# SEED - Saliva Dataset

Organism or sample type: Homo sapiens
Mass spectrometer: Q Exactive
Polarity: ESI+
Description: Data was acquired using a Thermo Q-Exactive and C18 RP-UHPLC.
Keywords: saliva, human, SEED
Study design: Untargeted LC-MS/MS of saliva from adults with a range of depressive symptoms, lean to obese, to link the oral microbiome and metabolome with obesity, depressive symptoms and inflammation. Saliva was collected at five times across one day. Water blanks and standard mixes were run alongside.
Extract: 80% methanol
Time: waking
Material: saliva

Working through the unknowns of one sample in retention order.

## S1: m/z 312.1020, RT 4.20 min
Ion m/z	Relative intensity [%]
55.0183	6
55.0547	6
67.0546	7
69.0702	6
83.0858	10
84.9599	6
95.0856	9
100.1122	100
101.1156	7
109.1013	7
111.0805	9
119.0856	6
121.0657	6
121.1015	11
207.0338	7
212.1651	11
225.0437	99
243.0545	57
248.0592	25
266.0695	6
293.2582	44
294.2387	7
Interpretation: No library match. Formula: undetermined. Fragments with one fitting formula: 121.1015 C9H13+, 119.0856 C9H11+, 111.0805 C7H11O+, 109.1013 C8H13+, 100.1122 C6H14N+, 95.0856 C7H11+, 83.0858 C6H11+, 69.0702 C5H9+, 67.0546 C5H7+, 55.0547 C4H7+, 55.0183 C3H3O+.

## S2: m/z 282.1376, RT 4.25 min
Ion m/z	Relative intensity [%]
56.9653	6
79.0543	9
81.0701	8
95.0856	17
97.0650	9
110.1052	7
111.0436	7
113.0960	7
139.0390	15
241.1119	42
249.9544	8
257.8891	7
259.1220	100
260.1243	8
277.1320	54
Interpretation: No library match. Formula: undetermined. Fragments with one fitting formula: 113.0960 C7H13O+, 97.0650 C6H9O+, 95.0856 C7H11+, 81.0701 C6H9+, 79.0543 C6H7+.

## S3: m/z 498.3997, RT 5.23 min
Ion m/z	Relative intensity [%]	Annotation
55.0548	6	C4H7+
57.0704	17	C4H9+
69.0703	24	C5H9+
71.0858	5	C5H11+
81.0702	5	C6H9+
83.0857	19	C6H11+
85.1014	5	C6H13+
87.0444	6	C4H7O2+
89.0598	100	C4H9O2+
95.0858	6	C7H11+
97.1013	19	C7H13+
109.1012	7	C8H13+
111.1169	28	C8H15+
123.1171	3
125.1326	4	C9H17+
133.0860	73	C6H13O3+
177.1119	22	C8H17O4+
269.2478	4	C17H33O2+
283.1755	24	C12H27O7+
330.8600	3
447.4669	3
463.3666	21
Interpretation: [M+NH4]+ of C25H52O8; a weak lead is CCCCCCCCCCCOCCOCCOCCOCCOCCOCCOCCO or something close to it. Confidence 0.52.
Possible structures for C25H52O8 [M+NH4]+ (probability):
- CCCCCCCCCCCC(O)COCCOCCOCCOCCOCCOCCO (in silico) (0.10)
- CCCCCCCCCCCOCCOCCOCCOCCOCCOCCOCCO (0.04)
- none of these (0.86)

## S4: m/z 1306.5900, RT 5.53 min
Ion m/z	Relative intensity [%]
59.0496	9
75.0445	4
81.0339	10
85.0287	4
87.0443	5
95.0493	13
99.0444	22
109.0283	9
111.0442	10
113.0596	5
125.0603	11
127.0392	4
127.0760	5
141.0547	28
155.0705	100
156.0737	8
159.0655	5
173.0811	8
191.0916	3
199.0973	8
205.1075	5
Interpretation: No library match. Formula: undetermined. Fragments with one fitting formula: 173.0811 C8H13O4+, 159.0655 C7H11O4+, 155.0705 C8H11O3+, 141.0547 C7H9O3+, 125.0603 C7H9O2+, 111.0442 C6H7O2+, 109.0283 C6H5O2+, 99.0444 C5H7O2+, 95.0493 C6H7O+, 81.0339 C5H5O+, 59.0496 C3H7O+.

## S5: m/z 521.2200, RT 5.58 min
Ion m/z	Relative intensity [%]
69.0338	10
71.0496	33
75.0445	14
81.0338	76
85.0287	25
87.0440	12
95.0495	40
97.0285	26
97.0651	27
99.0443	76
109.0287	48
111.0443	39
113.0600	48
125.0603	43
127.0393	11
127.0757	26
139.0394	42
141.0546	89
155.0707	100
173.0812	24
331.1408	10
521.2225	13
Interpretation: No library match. Formula: undetermined. Fragments with one fitting formula: 173.0812 C8H13O4+, 155.0707 C8H11O3+, 141.0546 C7H9O3+, 139.0394 C7H7O3+, 127.0757 C7H11O2+, 127.0393 C6H7O3+, 125.0603 C7H9O2+, 113.0600 C6H9O2+, 111.0443 C6H7O2+, 109.0287 C6H5O2+, 99.0443 C5H7O2+, 97.0651 C6H9O+, 97.0285 C5H5O2+, 95.0495 C6H7O+, 87.0440 C4H7O2+, 85.0287 C4H5O2+, 81.0338 C5H5O+, 75.0445 C3H7O2+, 71.0496 C4H7O+, 69.0338 C4H5O+.

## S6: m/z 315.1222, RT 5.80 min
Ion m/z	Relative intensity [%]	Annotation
59.0497	28	C3H7O+
73.0653	10	C4H9O+
81.0339	7	C5H5O+
83.0496	6	C5H7O+
95.0492	7	C6H7O+
105.0337	10	C7H5O+
111.0443	12	C6H7O2+
125.0240	8	C6H5O3+
127.0388	6	C6H7O3+
139.0393	9	C7H7O3+
141.0548	9	C7H9O3+
149.0599	100	C9H9O2+
Interpretation: Tentatively Diethylene glycol dibenzoate, O=C(OCCOCCOC(=O)c1ccccc1)c1ccccc1 (C18H18O5, [M+H]+). Confidence 0.62.
Possible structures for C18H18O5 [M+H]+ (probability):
- Diethylene glycol dibenzoate, O=C(OCCOCCOC(=O)c1ccccc1)c1ccccc1 (0.62)
- none of these (0.38)

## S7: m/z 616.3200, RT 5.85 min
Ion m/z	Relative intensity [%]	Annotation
59.0497	6	C3H7O+
62.9380	4
81.0337	19	C5H5O+
87.0442	5	C4H7O2+
89.0598	8	C4H9O2+
95.0496	9	C6H7O+
99.0440	27	C5H7O2+
109.0286	6	C6H5O2+
111.0441	10	C6H7O2+
125.0601	8	C7H9O2+
127.0752	6	C7H11O2+
131.1239	5
141.0549	9	C7H9O3+
155.0703	100	C8H11O3+
173.0815	18	C8H13O4+
181.8507	5
199.0970	5	C10H15O4+
233.2484	5
430.6808	5
436.3643	5
Interpretation: Ion C26H50NO15+, likely [M+NH4]+ of C26H46O15; structure open. Confidence 0.88.

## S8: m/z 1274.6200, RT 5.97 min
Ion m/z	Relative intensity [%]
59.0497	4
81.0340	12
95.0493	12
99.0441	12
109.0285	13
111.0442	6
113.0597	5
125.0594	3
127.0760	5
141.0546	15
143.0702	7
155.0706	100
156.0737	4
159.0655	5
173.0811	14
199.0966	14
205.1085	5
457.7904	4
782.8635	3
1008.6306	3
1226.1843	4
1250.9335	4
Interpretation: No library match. Formula: undetermined. Fragments with one fitting formula: 173.0811 C8H13O4+, 159.0655 C7H11O4+, 155.0706 C8H11O3+, 143.0702 C7H11O3+, 141.0546 C7H9O3+, 111.0442 C6H7O2+, 109.0285 C6H5O2+, 99.0441 C5H7O2+, 95.0493 C6H7O+, 81.0340 C5H5O+.

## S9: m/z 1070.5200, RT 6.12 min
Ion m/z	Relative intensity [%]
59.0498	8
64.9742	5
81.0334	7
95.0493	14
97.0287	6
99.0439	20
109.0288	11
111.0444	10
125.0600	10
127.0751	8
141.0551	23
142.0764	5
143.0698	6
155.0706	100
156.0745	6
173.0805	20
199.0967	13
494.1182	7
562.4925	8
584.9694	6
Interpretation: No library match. Formula: undetermined. Fragments with one fitting formula: 155.0706 C8H11O3+, 141.0551 C7H9O3+, 125.0600 C7H9O2+, 111.0444 C6H7O2+, 109.0288 C6H5O2+, 99.0439 C5H7O2+, 97.0287 C5H5O2+, 95.0493 C6H7O+, 81.0334 C5H5O+, 59.0498 C3H7O+.
